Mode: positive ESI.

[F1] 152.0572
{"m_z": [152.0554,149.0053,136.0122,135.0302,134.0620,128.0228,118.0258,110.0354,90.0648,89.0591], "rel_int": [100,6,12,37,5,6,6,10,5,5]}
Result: Neutral losses: NH3 to 135.0302. Ion formula C5H6N5O+; adduct and structure open. This scan alone may not settle the call. RT = 34 s

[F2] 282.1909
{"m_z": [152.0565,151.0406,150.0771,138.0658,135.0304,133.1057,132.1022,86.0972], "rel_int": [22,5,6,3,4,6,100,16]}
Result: Likely formula C12H27NO6 ([M+H]+, ion C12H28NO6+). This scan alone may not settle the call. RT = 34 s.
Possible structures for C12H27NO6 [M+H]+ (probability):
- OCCOCCOCCOCCN(CCO)CCO (0.13)
- OCCOCCNCCOCCOCCOCCO (0.05)
- none of these (0.82)

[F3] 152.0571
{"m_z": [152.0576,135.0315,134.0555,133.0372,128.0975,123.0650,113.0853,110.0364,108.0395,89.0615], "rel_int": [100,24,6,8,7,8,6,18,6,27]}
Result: Neutral losses: NH3 to 135.0315. Best ion formula, uncertain: C5H6N5O+. RT = 35 s

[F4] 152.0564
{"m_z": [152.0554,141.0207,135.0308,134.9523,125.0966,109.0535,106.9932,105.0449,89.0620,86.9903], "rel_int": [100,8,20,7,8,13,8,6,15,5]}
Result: Neutral losses: NH3 to 135.0308. Ion formula C5H6N5O+; adduct and structure open. This scan alone may not settle the call. RT = 37 s

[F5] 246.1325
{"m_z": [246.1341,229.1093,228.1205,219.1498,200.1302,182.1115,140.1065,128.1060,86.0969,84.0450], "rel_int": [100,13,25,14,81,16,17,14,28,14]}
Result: No confident formula. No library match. RT = 38 s

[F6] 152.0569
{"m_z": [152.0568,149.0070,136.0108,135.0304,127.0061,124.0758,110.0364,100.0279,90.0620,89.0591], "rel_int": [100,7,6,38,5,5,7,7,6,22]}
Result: Neutral losses: NH3 to 135.0304. Best ion formula, uncertain: C5H6N5O+. RT = 39 s

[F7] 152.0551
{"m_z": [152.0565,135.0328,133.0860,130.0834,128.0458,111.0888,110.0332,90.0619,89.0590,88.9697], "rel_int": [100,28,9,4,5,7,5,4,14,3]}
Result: Best ion formula, uncertain: C4H10NO5+. This scan alone may not settle the call. RT = 41 s

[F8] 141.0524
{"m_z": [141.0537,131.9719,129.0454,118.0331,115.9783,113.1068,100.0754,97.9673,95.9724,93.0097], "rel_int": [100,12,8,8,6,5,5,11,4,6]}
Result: Best ion formula, uncertain: C5H10NaO3+. This ion alone may not settle the call. RT = 44 s

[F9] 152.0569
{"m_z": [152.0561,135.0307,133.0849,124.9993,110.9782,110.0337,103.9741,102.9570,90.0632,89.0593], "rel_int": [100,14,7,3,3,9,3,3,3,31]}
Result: Neutral losses: NH3 to 135.0307. Ion formula C5H6N5O+; adduct and structure open. RT = 47 s

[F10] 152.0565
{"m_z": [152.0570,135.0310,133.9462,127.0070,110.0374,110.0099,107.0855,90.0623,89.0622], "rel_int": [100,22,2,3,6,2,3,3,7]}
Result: Neutral losses: NH3 to 135.0310, C3H6 to 110.0099. Ion formula C5H6N5O+; adduct and structure open. This scan alone may not settle the call. RT = 48 s

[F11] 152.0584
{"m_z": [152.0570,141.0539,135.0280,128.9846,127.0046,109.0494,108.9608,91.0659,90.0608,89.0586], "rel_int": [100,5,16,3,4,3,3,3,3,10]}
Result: No confident formula. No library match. RT = 49 s

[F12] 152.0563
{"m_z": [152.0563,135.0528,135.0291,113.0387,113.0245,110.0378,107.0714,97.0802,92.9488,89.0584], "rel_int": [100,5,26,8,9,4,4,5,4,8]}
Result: Neutral losses: NH3 to 135.0291. Ion formula C5H6N5O+; adduct and structure open. This scan alone may not settle the call. RT = 50 s

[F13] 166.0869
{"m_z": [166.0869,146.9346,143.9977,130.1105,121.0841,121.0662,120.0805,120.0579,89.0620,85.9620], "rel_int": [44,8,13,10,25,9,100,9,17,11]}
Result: Neutral losses: CH2O2 to 120.0805. Tentatively Phenylalanine, NC(Cc1ccccc1)C(=O)O (C9H11NO2, [M+H]+). This scan alone may not settle the call. RT = 53 s.
Possible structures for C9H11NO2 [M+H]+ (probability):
- Phenylalanine, NC(Cc1ccccc1)C(=O)O (0.68)
- none of these (0.32)

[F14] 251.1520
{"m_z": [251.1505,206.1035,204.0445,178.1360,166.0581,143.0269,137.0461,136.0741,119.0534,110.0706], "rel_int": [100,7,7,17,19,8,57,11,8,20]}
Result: Small ions: 137.0461 C5H5N4O+. No confident formula. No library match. RT = 58 s

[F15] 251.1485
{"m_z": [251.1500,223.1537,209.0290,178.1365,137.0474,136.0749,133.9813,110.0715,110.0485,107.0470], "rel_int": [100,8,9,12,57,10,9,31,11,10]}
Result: Neutral losses: CO to 223.1537. Small ions: 110.0715 C5H8N3+. Commonly read as 110.0715 (histidine immonium), though other structures fit. No confident formula. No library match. RT = 59 s

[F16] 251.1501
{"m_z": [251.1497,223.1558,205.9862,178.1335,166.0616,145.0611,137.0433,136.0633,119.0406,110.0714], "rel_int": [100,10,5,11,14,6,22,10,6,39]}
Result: Neutral losses: CO to 223.1558. Best ion formula, uncertain: C12H19N4O2+. RT = 60 s

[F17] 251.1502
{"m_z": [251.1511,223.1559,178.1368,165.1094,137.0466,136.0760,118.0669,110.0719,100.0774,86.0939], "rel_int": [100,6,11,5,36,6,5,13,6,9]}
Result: Neutral losses: CO to 223.1559. Ion formula C12H19N4O2+; adduct and structure open. This scan alone may not settle the call. RT = 61 s

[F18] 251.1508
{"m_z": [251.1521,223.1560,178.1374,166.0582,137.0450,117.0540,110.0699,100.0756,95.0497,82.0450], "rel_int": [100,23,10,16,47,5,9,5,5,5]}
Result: Neutral losses: CO to 223.1560. Small ions: 100.0756 C5H10NO+. No confident formula. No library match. RT = 62 s

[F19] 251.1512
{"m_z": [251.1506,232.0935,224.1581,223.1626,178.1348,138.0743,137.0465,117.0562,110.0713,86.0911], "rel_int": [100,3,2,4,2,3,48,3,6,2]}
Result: Likely formula C12H18N4O2 ([M+H]+, ion C12H19N4O2+). This scan alone may not settle the call. RT = 64 s.
Possible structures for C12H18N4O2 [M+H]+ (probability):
- Cyclo(histidyl-leucyl), CC(C)CC1NC(=O)C(Cc2cnc[nH]2)NC1=O (0.30)
- none of these (0.70)

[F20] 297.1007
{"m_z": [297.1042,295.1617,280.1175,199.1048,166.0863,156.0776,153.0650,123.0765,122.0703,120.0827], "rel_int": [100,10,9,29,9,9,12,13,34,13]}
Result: Small ions: 166.0863 C9H12NO2+. No confident formula. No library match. RT = 67 s

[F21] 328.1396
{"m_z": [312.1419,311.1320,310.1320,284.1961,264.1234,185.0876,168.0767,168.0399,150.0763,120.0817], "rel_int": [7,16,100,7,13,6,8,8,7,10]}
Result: Neutral losses: CH2O2 + H2O to 264.1234. Best ion formula, uncertain: C15H22NO7+. This scan alone may not settle the call. RT = 69 s

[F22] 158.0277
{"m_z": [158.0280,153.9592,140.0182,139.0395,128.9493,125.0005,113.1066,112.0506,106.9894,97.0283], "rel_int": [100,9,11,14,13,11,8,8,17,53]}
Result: Neutral losses: H2O to 140.0182. Small ions: 97.0283 C5H5O2+. No confident formula. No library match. RT = 74 s

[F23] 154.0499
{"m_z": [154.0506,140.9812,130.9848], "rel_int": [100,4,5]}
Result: Best ion formula, uncertain: C7H8NO3+. This scan alone may not settle the call. RT = 81 s

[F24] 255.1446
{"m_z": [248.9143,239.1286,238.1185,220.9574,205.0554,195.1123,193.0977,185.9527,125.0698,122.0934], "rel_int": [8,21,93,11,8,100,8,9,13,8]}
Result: Neutral losses: NH3 to 238.1185. Likely formula C11H18N4O3 ([M+H]+, ion C11H19N4O3+). This scan alone may not settle the call. RT = 95 s.
Possible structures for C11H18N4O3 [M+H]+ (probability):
- NC(=O)NCCCC1NC(=O)C2CCCN2C1=O (in silico) (0.16)
- none of these (0.84)

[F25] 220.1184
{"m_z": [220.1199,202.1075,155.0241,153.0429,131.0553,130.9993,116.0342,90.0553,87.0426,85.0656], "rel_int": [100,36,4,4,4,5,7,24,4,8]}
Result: Neutral losses: H2O to 202.1075. Ranked ion formulas (unconfirmed): C9H18NO5+ (score 0.81, explains 32%). If right, neutral C9H17NO5, [M+H]+. If C9H18NO5+: fragments: 202.1075 C9H16NO4+, 90.0553 C3H8NO2+. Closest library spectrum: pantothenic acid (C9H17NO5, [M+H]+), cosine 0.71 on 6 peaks; too weak to name it. RT = 96 s

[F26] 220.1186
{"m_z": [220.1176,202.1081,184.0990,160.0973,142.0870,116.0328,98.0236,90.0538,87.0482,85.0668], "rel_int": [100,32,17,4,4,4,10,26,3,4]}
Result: Neutral losses: H2O to 202.1081, C2H4O2 to 160.0973. Ion formula C9H18NO5+; adduct and structure open. This scan alone may not settle the call. RT = 97 s

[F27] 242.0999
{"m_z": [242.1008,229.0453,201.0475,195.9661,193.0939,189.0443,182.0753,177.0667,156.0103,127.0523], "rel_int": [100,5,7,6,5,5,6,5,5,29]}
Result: Ion formula C9H17NNaO5+; adduct and structure open. This ion alone may not settle the call. RT = 97 s

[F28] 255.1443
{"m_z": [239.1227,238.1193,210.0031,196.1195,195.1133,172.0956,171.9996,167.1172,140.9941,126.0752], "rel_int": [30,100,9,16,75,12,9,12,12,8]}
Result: Best ion formula, uncertain: C11H19N4O3+. This scan alone may not settle the call. RT = 97 s.
Possible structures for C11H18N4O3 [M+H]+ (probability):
- NC(=O)NCCCC1NC(=O)C2CCCN2C1=O (in silico) (0.12)
- none of these (0.88)

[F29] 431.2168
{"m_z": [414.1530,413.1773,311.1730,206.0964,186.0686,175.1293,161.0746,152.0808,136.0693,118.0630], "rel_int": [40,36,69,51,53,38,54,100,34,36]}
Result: No confident formula. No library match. RT = 110 s

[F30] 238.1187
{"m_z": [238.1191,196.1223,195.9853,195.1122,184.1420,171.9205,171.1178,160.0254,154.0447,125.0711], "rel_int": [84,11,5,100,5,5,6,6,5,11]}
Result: Neutral losses: HNCO to 195.1122. Best ion formula, uncertain: C11H16N3O3+. This ion alone may not settle the call. RT = 110 s

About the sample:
Source: Homo sapiens
MS platform: maXis impact HD
Method: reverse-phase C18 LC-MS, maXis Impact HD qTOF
Extract: 90% ethanol-water
Material: stool (fecal swab)
Data set: American Gut Phase 1 - Metabolomics
Repository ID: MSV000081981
